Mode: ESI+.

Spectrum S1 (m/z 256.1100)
strong (>30%): 81.0705 [C6H9+] 102.0918 [C5H12NO+] 123.1172 [C9H15+] 193.1392 221.0806
medium (5-30%): 56.9657 70.0659 [C4H8N+] 84.0815 [C5H10N+] 85.0289 [C4H5O2+] 93.0704 [C7H9+] 95.0861 [C7H11+] 99.0445 [C5H7O2+] 109.0653 [C7H9O+] 145.0498 179.0703 202.1077 238.1500 239.0918
Assignment: Tentatively Radafaxine, CC1NC(C)(C)COC1(O)c1cccc(Cl)c1 (C13H18ClNO2, [M+H]+). This scan alone may not settle the call. Retention 164 s.
Candidates for C13H18ClNO2 [M+H]+, with the chance of each: Radafaxine, CC1NC(C)(C)COC1(O)c1cccc(Cl)c1 (0.54) | hydroxybupropion, CC(NC(C)(C)CO)C(=O)c1cccc(Cl)c1 (0.10) | 2-(4-chlorophenyl)-3,5,5-trimethylmorpholin-2-ol, CC1NC(C)(C)COC1(O)c1ccc(Cl)cc1 (0.07) | other (0.29)

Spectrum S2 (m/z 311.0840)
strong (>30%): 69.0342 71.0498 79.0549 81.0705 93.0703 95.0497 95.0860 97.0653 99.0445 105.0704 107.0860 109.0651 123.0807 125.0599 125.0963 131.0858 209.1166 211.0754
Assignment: By mass alone: 131.0858 C10H11+, 107.0860 C8H11+, 105.0704 C8H9+, 95.0860 C7H11+, 93.0703 C7H9+, 81.0705 C6H9+, 79.0549 C6H7+, 71.0498 C4H7O+, 69.0342 C4H5O+. Formula: undetermined. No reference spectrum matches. Retention 164 s.

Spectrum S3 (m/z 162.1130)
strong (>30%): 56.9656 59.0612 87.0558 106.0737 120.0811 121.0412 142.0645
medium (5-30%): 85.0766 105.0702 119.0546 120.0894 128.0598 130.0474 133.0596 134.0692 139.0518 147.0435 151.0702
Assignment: Tentative composition C7H16NO3+. This scan alone may not settle the call. Much of the strong signal is not assigned to this ion. Retention 165 s.

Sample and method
Source given for the study: chemicals
MS platform: Q Exactive Plus
Preparation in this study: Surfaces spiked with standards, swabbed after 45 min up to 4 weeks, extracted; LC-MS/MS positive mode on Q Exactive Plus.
Material: phenylacetyl L-glutamine
Dose: 50 uM
Time: 10080 min
Setting: Floor surface
Study: Swabbing Project Massive Documents data
